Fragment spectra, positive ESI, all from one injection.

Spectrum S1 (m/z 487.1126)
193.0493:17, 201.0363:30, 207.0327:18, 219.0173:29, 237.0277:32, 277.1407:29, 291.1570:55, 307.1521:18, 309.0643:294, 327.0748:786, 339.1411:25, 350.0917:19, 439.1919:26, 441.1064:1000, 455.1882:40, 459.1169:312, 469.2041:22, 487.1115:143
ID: Likely metal adduct ion. (p = 0.55). tR 3.8 min.

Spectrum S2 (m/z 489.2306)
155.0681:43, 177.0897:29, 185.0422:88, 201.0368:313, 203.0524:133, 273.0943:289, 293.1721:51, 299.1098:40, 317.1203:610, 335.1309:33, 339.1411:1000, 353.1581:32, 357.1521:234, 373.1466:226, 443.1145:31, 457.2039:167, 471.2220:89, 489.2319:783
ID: Likely formula C21H38O11 ([M+Na]+, ion C21H38NaO11+). (p = 0.80). tR 3.8 min.
Assigned peaks: 155.0681 C6H12NaO3+; 185.0422 C6H10NaO5+; 201.0368 C6H10NaO6+; 203.0524 C6H12NaO6+; 273.0943 C10H18NaO7+; 293.1721 C15H26NaO4+ loss of C6H12O7; 317.1203 C12H22NaO8+ loss of C9H16O3; 339.1411 C15H24NaO7+ loss of C6H14O4; 357.1521 C15H26NaO8+ loss of C6H12O3; 373.1466 C15H26NaO9+ loss of C6H12O2; 457.2039 C20H34NaO10+ loss of CH4O; 471.2220 C21H36NaO10+ loss of H2O; 489.2319 C21H38NaO11+ (precursor)

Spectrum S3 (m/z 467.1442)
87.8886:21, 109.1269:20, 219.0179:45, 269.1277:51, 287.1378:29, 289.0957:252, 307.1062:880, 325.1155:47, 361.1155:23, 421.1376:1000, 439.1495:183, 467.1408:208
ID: Likely metal adduct ion. (p = 0.72). tR 4.0 min.

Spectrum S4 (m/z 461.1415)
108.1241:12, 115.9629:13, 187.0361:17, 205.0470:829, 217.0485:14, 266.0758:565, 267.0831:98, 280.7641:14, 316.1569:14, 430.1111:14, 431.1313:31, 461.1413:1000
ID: Likely formula C21H26O10 ([M+Na]+, ion C21H26NaO10+). (p = 0.88). tR 4.1 min.
Candidates for C21H26O10 [M+Na]+, with the chance of each: COc1cc(C(=O)C(CO)Oc2c(OC)cc(C(O)C(O)CO)cc2OC)ccc1O (in silico) (0.23); not listed (0.77)
Assigned peaks: 205.0470 C9H10NaO4+; 266.0758 C11H15NaO6+•; 267.0831 C11H16NaO6+ loss of C10H10O4; 461.1413 C21H26NaO10+ (precursor)

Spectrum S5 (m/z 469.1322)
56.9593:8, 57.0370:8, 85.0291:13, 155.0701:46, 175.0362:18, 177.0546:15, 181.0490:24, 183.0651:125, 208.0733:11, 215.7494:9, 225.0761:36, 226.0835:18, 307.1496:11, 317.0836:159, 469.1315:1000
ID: [M+Na]+ of C19H26O12; probably Gaultherin, COC(=O)c1ccccc1OC1OC(COC2OCC(O)C(O)C2O)C(O)C(O)C1O or a near isomer. (p = 0.75). tR 4.1 min.
Candidates for C19H26O12 [M+Na]+, with the chance of each: Gaultherin, COC(=O)c1ccccc1OC1OC(COC2OCC(O)C(O)C2O)C(O)C(O)C1O (0.10); not listed (0.90)
Assigned peaks: 85.0291 C4H5O2+; 155.0701 C8H11O3+; 175.0362 C8H8NaO3+; 177.0546 C10H9O3+; 181.0490 C9H9O4+; 183.0651 C9H11O4+; 225.0761 C11H13O5+; 226.0835 C11H14O5+•; 317.0836 C11H18NaO9+ loss of C8H8O3; 469.1315 C19H26NaO12+ (precursor)

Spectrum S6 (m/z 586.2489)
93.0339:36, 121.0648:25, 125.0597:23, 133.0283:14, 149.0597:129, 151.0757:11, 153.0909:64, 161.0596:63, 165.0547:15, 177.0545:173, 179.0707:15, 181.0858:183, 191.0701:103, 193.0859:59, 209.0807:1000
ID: Tentatively Citrusin B, COc1cc(C(O)C(CO)Oc2c(OC)cc(C=CCO)cc2OC)ccc1OC1OC(CO)C(O)C(O)C1O or a related isomer (C27H36O13, [M+NH4]+). (p = 0.52). tR 4.1 min.
Candidates for C27H36O13 [M+NH4]+, with the chance of each: Citrusin B, COc1cc(C(O)C(CO)Oc2c(OC)cc(C=CCO)cc2OC)ccc1OC1OC(CO)C(O)C(O)C1O (0.30); Guaiacylglycerol beta-sinapyl ether 7-O-glucoside, COc1cc(C(OC2OC(CO)C(O)C(O)C2O)C(CO)Oc2c(OC)cc(C=CCO)cc2OC)ccc1O (0.11); COc1cc(C(O)C(CO)Oc2c(OC)cc(C=CCOC3OC(CO)C(O)C(O)C3O)cc2OC)ccc1O (0.03); not listed (0.56)
Assigned peaks: 149.0597 C9H9O2+; 153.0909 C9H13O2+; 161.0596 C10H9O2+; 177.0545 C10H9O3+; 181.0858 C10H13O3+; 191.0701 C11H11O3+; 193.0859 C11H13O3+; 209.0807 C11H13O4+

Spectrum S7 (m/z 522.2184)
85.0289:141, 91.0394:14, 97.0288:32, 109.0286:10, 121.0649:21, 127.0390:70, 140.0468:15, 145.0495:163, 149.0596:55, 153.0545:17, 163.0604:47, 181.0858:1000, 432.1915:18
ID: Tentatively C=CCc1cc(OC)c(OC2OC(CO)C(O)C(O)C2O)c(OC2OC(CO)C(O)C(O)C2O)c1 or a related isomer (C22H32O13, [M+NH4]+). Class: Organooxygen compounds. (p = 0.51). tR 4.2 min.
Assigned peaks: 85.0289 C4H5O2+; 127.0390 C6H7O3+; 145.0495 C6H9O4+; 149.0596 C9H9O2+; 163.0604 C6H11O5+; 181.0858 C10H13O3+

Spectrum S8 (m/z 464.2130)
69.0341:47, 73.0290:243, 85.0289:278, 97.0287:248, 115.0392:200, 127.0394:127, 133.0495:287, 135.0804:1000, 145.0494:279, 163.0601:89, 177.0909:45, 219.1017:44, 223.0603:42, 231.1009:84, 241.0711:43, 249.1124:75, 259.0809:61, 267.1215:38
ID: Tentatively COc1ccc(CCOC2OC(COC3OC(CO)C(O)C3O)C(O)C(O)C2O)cc1 or a related isomer (C20H30O11, [M+NH4]+). Class: Organooxygen compounds. (p = 0.51). tR 4.2 min.
Candidates for C20H30O11 [M+NH4]+, with the chance of each: COc1ccc(CCOC2OC(COC3OC(CO)C(O)C3O)C(O)C(O)C2O)cc1 (0.36); COc1ccc(CCOC2OC(COC3OCC(O)C(O)C3O)C(O)C(O)C2O)cc1 (0.04); not listed (0.60)
Assigned peaks: 69.0341 C4H5O+; 73.0290 C3H5O2+; 85.0289 C4H5O2+; 97.0287 C5H5O2+; 115.0392 C5H7O3+; 127.0394 C6H7O3+; 133.0495 C5H9O4+; 135.0804 C9H11O+; 145.0494 C6H9O4+; 163.0601 C6H11O5+; 177.0909 C11H13O2+; 219.1017 C13H15O3+; 223.0603 C11H11O5+; 231.1009 C14H15O3+; 241.0711 C11H13O6+; 249.1124 C14H17O4+; 259.0809 C11H15O7+

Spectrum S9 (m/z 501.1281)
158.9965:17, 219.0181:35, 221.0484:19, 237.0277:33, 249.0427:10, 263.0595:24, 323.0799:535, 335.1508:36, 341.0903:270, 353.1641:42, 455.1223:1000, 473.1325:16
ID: Mass differences fit CH2O2 to 455.1223. Formula candidates: C19H25N4O10S+ (100% of fragment height). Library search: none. tR 4.2 min.

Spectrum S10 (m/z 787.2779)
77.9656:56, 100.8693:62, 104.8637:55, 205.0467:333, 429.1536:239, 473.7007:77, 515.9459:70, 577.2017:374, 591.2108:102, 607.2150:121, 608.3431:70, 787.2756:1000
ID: Composition C37H48NaO17+; not identified further. A better scan would help confirm this. tR 4.2 min.

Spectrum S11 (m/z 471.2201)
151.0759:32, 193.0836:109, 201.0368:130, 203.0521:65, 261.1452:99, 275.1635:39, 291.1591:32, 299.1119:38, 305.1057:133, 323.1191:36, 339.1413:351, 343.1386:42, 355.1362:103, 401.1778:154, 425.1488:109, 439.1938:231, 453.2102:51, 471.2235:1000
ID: Mass differences fit H2O to 453.2102, CH4O to 439.1938. Small ions: 151.0759 C9H11O2+. Formula: undetermined. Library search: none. tR 4.3 min.

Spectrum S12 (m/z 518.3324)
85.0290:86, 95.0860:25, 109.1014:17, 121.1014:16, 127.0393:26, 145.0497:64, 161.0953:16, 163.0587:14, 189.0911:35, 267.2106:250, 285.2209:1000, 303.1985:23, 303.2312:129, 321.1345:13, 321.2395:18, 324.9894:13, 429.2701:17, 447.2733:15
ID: Likely formula C26H44O9 ([M+NH4]+, ion C26H48NO9+). Much of the strong signal is not assigned to this ion. tR 4.4 min.

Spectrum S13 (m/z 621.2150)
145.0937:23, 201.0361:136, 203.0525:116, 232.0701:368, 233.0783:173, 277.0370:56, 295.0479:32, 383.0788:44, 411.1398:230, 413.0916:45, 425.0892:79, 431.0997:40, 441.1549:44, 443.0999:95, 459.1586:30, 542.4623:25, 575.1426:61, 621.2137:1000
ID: Likely formula C28H38O14 ([M+Na]+, ion C28H38NaO14+). (p = 0.96). tR 4.4 min.
Candidates for C28H38O14 [M+Na]+, with the chance of each: COc1cc(C(OC2OC(CO)C(O)C(O)C2O)C(CO)Oc2c(OC)cc(C=CCO)cc2OC)cc(OC)c1O (0.13); COc1cc(C(O)C(COC2OC(CO)C(O)C(O)C2O)Oc2c(OC)cc(CC=CO)cc2OC)cc(OC)c1O (0.12); not listed (0.75)
Assigned peaks: 201.0361 C6H10NaO6+; 203.0525 C6H12NaO6+; 232.0701 C11H13NaO4+•; 233.0783 C11H14NaO4+; 383.0788 C11H20NaO13+; 411.1398 C21H24NaO7+; 425.0892 C13H22NaO14+ loss of C15H16; 621.2137 C28H38NaO14+ (precursor)

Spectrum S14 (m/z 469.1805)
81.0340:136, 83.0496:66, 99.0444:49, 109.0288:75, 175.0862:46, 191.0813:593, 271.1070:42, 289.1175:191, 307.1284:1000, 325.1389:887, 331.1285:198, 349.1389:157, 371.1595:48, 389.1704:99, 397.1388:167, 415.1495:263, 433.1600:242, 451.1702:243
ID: Tentative composition C21H29N2O10+. (p = 0.85). tR 4.4 min.
Assigned peaks: 81.0340 C5H5O+; 83.0496 C5H7O+; 99.0444 C5H7O2+; 109.0288 C6H5O2+; 175.0862 C10H11N2O+; 191.0813 C10H11N2O2+; 271.1070 C15H15N2O3+ loss of C6H14O7; 289.1175 C15H17N2O4+ loss of C6H12O6; 307.1284 C15H19N2O5+ loss of C6H10O5; 325.1389 C15H21N2O6+ loss of C6H8O4; 331.1285 C17H19N2O5+ loss of C4H10O5; 349.1389 C17H21N2O6+ loss of C4H8O4; 371.1595 C20H23N2O5+ loss of CH6O5; 389.1704 C20H25N2O6+ loss of CH4O4; 397.1388 C21H21N2O6+ loss of H8O4; 415.1495 C21H23N2O7+ loss of 3 H2O; 433.1600 C21H25N2O8+ loss of 2 H2O; 451.1702 C21H27N2O9+ loss of H2O

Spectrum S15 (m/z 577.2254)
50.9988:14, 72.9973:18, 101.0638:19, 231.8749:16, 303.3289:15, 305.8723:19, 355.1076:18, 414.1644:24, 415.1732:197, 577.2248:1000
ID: Tentative composition C27H38NaO12+. (p = 0.84). tR 4.4 min.
Assigned peaks: 414.1644 C21H27NaO7+•; 415.1732 C21H28NaO7+ loss of C6H10O5; 577.2248 C27H38NaO12+ (precursor)

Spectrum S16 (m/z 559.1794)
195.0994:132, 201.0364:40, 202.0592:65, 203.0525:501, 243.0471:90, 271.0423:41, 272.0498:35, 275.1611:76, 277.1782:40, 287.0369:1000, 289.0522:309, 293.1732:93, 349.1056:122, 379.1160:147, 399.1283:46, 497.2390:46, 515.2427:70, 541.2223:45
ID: Tentative composition C26H32NaO12+. (p = 0.89). tR 4.5 min.
Assigned peaks: 195.0994 C9H16NaO3+; 203.0525 C6H12NaO6+; 243.0471 C8H12NaO7+; 271.0423 C9H12NaO8+; 275.1611 C15H24NaO3+; 287.0369 C9H12NaO9+; 289.0522 C9H14NaO9+; 293.1732 C15H26NaO4+; 349.1056 C19H18NaO5+; 379.1160 C20H20NaO6+ loss of C6H12O6; 399.1283 C18H23O10+ loss of C8H9NaO2

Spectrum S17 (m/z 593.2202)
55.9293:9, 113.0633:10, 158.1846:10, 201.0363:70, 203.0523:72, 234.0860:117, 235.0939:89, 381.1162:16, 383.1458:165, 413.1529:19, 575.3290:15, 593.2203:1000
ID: Tentatively Rourinoside, COc1cc(C(OC2OC(CO)C(O)C(O)C2O)C(CO)Oc2c(OC)cc(CCCO)cc2OC)ccc1O or a related isomer (C27H38O13, [M+Na]+). Class: Lignan glycosides. (p = 0.52). tR 4.5 min.
Candidates for C27H38O13 [M+Na]+, with the chance of each: Rourinoside, COc1cc(C(OC2OC(CO)C(O)C(O)C2O)C(CO)Oc2c(OC)cc(CCCO)cc2OC)ccc1O (0.42); not listed (0.58)
Assigned peaks: 201.0363 C6H10NaO6+; 203.0523 C6H12NaO6+; 234.0860 C11H15NaO4+•; 235.0939 C11H16NaO4+; 381.1162 C16H22NaO9+; 383.1458 C20H24NaO6+; 593.2203 C27H38NaO13+ (precursor)

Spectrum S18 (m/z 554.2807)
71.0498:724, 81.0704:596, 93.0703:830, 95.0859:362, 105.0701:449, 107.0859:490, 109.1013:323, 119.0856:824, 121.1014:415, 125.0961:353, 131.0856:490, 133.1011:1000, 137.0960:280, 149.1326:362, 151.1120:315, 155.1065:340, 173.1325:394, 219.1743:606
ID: Likely formula C24H40O13 ([M+NH4]+, ion C24H44NO13+). (p = 0.89). tR 4.5 min.
Assigned peaks: 71.0498 C4H7O+; 81.0704 C6H9+; 93.0703 C7H9+; 95.0859 C7H11+; 105.0701 C8H9+; 107.0859 C8H11+; 109.1013 C8H13+; 119.0856 C9H11+; 121.1014 C9H13+; 125.0961 C8H13O+; 131.0856 C10H11+; 133.1011 C10H13+; 137.0960 C9H13O+; 149.1326 C11H17+; 151.1120 C10H15O+; 155.1065 C9H15O2+; 173.1325 C13H17+; 219.1743 C15H23O+

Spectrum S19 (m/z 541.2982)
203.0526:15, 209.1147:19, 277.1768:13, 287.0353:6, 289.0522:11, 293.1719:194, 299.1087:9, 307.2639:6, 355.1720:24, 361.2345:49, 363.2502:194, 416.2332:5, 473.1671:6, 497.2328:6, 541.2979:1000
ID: Likely formula C26H46O10 ([M+Na]+, ion C26H46NaO10+). (p = 0.88). tR 4.5 min.
Assigned peaks: 203.0526 C6H12NaO6+; 209.1147 C10H18NaO3+; 277.1768 C15H26NaO3+; 289.0522 C9H14NaO9+; 293.1719 C15H26NaO4+; 355.1720 C16H28NaO7+ loss of C10H18O3; 361.2345 C20H34NaO4+ loss of C6H12O6; 363.2502 C20H36NaO4+ loss of C6H10O6; 541.2979 C26H46NaO10+ (precursor)

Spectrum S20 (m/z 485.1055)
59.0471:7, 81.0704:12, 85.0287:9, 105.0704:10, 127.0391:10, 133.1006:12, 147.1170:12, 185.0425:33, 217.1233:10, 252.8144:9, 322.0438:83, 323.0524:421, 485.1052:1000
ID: Likely formula C22H22O11 ([M+Na]+, ion C22H22NaO11+). (p = 0.74). tR 4.5 min.
Candidates for C22H22O11 [M+Na]+, with the chance of each: Tectoridin, COc1c(OC2OC(CO)C(O)C(O)C2O)cc2occ(-c3ccc(O)cc3)c(=O)c2c1O (0.13); Homoplantaginin, COc1c(OC2OC(CO)C(O)C(O)C2O)cc2oc(-c3ccc(O)cc3)cc(=O)c2c1O (0.10); COc1cc(O)c2c(=O)c(-c3ccc(O)cc3OC3OC(CO)C(O)C(O)C3O)coc2c1 (0.05); not listed (0.72)
Assigned peaks: 185.0425 C6H10NaO5+; 322.0438 C16H11NaO6+•; 323.0524 C16H12NaO6+ loss of C6H10O5; 485.1052 C22H22NaO11+ (precursor)

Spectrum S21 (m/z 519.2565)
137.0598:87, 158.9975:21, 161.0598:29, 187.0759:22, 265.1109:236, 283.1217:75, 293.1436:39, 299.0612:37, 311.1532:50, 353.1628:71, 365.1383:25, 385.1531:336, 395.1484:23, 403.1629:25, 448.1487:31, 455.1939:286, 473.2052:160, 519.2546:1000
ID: Composition C26H40NaO9+; not identified further. A better scan would help confirm this. tR 4.6 min.

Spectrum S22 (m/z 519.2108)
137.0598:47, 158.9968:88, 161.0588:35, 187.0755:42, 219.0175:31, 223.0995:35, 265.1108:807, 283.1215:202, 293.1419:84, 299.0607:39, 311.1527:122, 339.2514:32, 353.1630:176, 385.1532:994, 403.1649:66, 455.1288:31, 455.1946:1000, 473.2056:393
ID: Mass differences fit CH2O2 to 473.2056, CH2O2 + H2O to 455.1946. Formula: undetermined. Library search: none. tR 4.6 min.

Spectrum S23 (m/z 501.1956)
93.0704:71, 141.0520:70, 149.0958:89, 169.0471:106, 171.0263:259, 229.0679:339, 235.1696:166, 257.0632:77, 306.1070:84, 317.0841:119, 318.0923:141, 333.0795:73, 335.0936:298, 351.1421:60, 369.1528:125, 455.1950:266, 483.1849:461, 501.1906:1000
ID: Mass differences fit H2O to 483.1849, C5H8O4 to 369.1528. Small ions: 93.0704 C7H9+. Formula candidates: C21H34NaO12+ (90% of fragment height). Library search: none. tR 4.6 min.

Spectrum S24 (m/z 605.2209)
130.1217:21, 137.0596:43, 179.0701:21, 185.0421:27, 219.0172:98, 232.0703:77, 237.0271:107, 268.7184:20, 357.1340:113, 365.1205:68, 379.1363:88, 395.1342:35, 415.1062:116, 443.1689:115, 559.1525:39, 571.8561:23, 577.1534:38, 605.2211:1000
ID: Tentative composition C28H38NaO13+. (p = 0.86). tR 4.6 min.
Candidates for C28H38O13 [M+Na]+, with the chance of each: Tortoside B (Manglieside E), COc1cc(C2OCC(Cc3cc(OC)c(OC4OC(CO)C(O)C(O)C4O)c(OC)c3)C2CO)cc(OC)c1O (0.17); 5,5'-Dimethoxylariciresinol 4-O-glucoside, COc1cc(CC2COC(c3cc(OC)c(OC4OC(CO)C(O)C(O)C4O)c(OC)c3)C2CO)cc(OC)c1O (0.13); COc1cc(C2c3cc(OC)c(OC)c(O)c3CC(CO)C2CO)cc(OC)c1OC1OC(CO)C(O)C(O)C1O (0.04); not listed (0.66)
Assigned peaks: 137.0596 C8H9O2+; 179.0701 C10H11O3+; 185.0421 C6H10NaO5+; 232.0703 C11H13NaO4+•; 357.1340 C20H21O6+; 365.1205 C16H22NaO8+; 379.1363 C17H24NaO8+; 395.1342 C19H23O9+; 443.1689 C22H28NaO8+ loss of C6H10O5; 605.2211 C28H38NaO13+ (precursor)

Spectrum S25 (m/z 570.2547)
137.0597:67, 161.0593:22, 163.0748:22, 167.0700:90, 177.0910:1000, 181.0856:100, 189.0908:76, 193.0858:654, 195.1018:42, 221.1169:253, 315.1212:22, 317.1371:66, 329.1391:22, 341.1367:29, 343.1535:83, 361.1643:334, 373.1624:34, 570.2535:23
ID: Tentatively COc1cc(C2Oc3c(OC)cc(CCCO)cc3C2COC2OC(CO)C(O)C(O)C2O)cc(OC)c1O or a related isomer (C27H36O12, [M+NH4]+). Class: 2-arylbenzofuran flavonoids. (p = 0.52). tR 4.7 min.
Candidates for C27H36O12 [M+NH4]+, with the chance of each: COc1cc(C2Oc3c(OC)cc(CCCO)cc3C2COC2OC(CO)C(O)C(O)C2O)cc(OC)c1O (0.25); not listed (0.75)
Assigned peaks: 137.0597 C8H9O2+; 167.0700 C9H11O3+; 177.0910 C11H13O2+; 181.0856 C10H13O3+; 189.0908 C12H13O2+; 193.0858 C11H13O3+; 195.1018 C11H15O3+; 221.1169 C13H17O3+; 317.1371 C18H21O5+; 343.1535 C20H23O5+; 361.1643 C20H25O6+; 570.2535 C27H40NO12+ (precursor)

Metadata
Sample origin: Helianthus tuberosus
Acquired on: Orbitrap Fusion
Material: leaf
Setting: botanical garden, adult live plants
Data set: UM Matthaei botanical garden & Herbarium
